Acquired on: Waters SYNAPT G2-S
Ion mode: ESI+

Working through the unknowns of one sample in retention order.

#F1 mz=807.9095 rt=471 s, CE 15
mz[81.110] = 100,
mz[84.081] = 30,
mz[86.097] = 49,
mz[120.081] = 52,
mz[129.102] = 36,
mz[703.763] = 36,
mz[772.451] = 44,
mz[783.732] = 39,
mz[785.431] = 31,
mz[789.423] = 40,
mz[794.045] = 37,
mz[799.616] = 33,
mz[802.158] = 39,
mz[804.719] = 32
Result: Formula: undetermined. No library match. The spectrum may be mixed.

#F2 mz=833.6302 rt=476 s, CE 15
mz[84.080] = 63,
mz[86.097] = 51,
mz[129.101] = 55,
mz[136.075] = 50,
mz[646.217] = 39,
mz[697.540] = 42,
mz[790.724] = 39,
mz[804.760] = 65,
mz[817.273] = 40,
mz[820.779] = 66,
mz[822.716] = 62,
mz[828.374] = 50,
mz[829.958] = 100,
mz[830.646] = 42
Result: Formula: undetermined. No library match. The spectrum may be mixed.

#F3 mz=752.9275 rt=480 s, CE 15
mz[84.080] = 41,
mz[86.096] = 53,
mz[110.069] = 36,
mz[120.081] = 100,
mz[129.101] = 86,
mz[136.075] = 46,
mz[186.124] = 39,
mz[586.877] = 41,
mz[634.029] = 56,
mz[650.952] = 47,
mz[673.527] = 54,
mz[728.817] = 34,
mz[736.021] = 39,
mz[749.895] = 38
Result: Formula: undetermined. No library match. The spectrum may be mixed.

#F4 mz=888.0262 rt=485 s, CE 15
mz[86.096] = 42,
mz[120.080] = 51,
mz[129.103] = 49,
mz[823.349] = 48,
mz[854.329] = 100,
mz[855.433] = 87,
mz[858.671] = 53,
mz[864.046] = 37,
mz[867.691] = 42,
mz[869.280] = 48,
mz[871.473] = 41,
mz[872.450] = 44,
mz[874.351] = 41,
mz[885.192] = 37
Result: Formula: undetermined. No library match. The spectrum may be mixed.

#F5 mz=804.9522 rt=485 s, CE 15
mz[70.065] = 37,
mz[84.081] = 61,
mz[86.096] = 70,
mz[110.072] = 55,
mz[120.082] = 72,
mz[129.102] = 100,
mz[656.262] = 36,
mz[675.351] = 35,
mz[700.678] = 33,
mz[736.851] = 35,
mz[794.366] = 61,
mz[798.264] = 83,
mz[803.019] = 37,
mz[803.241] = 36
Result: Formula: undetermined. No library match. The spectrum may be mixed.

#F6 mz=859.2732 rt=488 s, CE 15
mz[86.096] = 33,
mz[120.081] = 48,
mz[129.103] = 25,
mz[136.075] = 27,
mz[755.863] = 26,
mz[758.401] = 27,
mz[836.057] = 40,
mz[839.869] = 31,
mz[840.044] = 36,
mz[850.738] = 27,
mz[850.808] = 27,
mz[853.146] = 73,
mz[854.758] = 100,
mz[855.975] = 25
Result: Formula: undetermined. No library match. The spectrum may be mixed.

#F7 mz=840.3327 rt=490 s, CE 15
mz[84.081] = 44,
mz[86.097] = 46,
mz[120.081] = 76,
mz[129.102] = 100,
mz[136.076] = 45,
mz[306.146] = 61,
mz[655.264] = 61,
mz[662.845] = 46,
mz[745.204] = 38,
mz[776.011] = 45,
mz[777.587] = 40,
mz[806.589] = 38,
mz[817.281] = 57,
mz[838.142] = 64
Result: Formula: undetermined. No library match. The spectrum may be mixed.

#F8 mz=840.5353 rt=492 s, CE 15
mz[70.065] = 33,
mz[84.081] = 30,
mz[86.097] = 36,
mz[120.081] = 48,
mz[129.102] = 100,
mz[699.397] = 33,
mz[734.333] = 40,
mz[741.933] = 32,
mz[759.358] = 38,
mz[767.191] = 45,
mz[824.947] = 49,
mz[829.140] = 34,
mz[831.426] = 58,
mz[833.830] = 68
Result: Formula: undetermined. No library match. The spectrum may be mixed.

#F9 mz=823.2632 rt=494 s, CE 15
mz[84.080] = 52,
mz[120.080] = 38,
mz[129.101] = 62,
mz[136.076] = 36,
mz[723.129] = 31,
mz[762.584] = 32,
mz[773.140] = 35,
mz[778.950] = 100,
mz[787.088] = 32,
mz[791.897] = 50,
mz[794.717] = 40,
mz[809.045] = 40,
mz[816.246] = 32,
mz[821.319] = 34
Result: Formula: undetermined. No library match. The spectrum may be mixed.

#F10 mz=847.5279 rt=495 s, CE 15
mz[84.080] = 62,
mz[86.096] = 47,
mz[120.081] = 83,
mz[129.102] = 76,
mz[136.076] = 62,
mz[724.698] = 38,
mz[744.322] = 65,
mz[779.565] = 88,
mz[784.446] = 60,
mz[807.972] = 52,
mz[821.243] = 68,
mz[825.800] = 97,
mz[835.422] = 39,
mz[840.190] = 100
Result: Formula: undetermined. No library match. The spectrum may be mixed.

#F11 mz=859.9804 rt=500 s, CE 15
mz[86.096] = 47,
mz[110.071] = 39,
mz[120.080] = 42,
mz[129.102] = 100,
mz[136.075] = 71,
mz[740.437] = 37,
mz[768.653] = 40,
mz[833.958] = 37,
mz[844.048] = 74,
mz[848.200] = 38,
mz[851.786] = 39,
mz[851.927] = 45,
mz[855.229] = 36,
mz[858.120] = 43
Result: Formula: undetermined. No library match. The spectrum may be mixed.

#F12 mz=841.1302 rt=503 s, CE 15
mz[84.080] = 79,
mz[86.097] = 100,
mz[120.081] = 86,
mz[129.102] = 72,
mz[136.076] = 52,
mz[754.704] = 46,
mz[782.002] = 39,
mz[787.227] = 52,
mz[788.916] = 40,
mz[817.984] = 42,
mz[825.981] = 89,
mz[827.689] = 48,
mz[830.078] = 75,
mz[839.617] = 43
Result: Formula: undetermined. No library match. The spectrum may be mixed.

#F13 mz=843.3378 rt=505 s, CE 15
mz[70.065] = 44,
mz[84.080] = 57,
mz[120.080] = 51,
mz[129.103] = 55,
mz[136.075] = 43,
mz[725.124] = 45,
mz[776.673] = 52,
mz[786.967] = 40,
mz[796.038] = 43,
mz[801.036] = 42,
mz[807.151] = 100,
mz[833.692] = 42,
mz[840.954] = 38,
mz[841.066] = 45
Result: Formula: undetermined. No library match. The spectrum may be mixed.

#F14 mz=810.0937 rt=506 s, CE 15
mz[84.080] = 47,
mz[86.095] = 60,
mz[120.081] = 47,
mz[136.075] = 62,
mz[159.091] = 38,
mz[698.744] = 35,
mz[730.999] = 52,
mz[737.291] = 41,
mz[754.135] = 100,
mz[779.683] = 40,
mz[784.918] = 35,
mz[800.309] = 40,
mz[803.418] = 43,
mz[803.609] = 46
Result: Formula: undetermined. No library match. The spectrum may be mixed.

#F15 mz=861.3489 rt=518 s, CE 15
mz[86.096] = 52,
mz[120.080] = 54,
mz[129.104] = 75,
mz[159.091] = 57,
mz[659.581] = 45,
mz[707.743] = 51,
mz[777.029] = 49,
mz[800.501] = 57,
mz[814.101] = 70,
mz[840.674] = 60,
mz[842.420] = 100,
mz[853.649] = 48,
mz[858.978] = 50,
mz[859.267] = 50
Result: Formula: undetermined. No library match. The spectrum may be mixed.

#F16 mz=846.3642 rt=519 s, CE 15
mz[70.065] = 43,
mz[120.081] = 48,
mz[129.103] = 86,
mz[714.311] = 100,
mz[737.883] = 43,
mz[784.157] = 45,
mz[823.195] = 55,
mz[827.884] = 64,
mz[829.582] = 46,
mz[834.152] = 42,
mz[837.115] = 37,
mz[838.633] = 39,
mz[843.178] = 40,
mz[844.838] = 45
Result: Formula: undetermined. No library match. The spectrum may be mixed.

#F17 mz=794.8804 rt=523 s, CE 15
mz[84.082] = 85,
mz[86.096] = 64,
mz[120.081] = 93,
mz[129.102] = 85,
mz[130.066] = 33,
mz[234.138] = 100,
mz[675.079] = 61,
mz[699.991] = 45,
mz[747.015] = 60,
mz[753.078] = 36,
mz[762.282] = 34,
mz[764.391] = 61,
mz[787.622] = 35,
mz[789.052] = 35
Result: Formula: undetermined. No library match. The spectrum may be mixed.

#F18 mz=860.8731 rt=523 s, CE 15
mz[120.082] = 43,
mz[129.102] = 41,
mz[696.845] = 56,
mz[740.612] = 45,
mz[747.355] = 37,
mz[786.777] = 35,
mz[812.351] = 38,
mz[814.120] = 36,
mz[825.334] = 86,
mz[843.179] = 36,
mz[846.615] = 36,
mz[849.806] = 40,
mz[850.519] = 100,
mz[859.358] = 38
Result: Formula: undetermined. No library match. The spectrum may be mixed.

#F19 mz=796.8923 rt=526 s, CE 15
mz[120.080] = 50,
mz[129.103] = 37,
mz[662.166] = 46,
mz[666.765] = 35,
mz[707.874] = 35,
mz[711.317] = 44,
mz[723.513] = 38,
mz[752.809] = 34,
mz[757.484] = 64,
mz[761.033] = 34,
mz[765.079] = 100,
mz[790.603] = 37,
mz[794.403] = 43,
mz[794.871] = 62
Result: Formula: undetermined. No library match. The spectrum may be mixed.

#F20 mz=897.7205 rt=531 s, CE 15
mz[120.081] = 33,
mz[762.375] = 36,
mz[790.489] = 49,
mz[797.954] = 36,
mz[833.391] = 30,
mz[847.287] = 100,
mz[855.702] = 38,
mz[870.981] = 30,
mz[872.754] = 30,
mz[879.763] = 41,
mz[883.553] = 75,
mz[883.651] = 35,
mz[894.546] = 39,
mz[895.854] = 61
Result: Mass differences fit C2H2O to 855.702. Formula: undetermined. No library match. The spectrum may be mixed.

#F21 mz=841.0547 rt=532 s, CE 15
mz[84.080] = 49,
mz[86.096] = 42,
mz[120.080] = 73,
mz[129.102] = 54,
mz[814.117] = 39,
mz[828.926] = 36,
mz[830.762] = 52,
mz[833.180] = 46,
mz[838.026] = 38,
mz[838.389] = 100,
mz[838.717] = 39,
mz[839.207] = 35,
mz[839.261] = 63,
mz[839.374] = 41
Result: Formula: undetermined. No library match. The spectrum may be mixed.

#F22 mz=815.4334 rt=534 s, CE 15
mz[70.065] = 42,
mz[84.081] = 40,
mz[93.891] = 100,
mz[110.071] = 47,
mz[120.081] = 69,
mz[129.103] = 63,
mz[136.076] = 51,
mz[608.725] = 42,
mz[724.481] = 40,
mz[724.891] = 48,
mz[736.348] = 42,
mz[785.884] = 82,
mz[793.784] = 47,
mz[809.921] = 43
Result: Formula: undetermined. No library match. The spectrum may be mixed.

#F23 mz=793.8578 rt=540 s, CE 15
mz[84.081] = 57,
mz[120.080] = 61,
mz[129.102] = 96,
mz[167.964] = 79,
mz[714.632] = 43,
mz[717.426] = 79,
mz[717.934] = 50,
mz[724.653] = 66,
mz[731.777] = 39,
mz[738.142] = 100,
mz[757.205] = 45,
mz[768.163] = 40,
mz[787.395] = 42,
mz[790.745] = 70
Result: Formula: undetermined. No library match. The spectrum may be mixed.

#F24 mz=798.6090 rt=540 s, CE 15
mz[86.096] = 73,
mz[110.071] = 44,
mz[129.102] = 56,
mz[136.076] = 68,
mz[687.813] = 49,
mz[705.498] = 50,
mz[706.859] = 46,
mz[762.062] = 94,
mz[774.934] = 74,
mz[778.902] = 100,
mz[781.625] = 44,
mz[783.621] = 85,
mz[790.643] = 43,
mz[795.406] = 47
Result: Formula: undetermined. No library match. The spectrum may be mixed.

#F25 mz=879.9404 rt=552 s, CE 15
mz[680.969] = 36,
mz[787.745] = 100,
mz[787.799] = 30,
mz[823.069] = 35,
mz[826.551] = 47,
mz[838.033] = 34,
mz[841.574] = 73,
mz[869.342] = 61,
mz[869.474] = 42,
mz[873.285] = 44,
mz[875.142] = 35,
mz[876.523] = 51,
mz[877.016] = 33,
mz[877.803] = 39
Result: Formula: undetermined. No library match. The spectrum may be mixed.

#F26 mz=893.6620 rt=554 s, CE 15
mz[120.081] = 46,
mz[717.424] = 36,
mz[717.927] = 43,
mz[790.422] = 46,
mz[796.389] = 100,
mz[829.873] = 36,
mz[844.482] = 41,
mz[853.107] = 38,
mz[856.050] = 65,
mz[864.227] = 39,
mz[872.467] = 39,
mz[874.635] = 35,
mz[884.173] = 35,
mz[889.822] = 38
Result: Formula: undetermined. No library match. The spectrum may be mixed.

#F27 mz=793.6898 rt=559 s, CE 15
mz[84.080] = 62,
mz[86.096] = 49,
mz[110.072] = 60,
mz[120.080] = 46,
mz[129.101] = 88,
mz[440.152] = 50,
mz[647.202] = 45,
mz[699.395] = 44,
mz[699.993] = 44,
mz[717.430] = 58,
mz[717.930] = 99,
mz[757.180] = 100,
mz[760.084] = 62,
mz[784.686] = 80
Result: Formula: undetermined. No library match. The spectrum may be mixed.

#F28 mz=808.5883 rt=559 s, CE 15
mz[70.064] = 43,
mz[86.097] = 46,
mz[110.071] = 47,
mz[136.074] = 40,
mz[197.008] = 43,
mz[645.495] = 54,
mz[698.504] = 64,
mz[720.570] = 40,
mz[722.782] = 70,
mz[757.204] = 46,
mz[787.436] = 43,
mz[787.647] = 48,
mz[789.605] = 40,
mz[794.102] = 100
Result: Formula: undetermined. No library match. The spectrum may be mixed.

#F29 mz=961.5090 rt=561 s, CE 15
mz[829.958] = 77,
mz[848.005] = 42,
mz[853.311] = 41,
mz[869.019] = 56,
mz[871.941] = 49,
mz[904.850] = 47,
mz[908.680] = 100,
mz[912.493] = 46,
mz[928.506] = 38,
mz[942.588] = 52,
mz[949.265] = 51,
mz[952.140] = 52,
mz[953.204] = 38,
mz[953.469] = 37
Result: Formula: undetermined. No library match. The spectrum may be mixed.
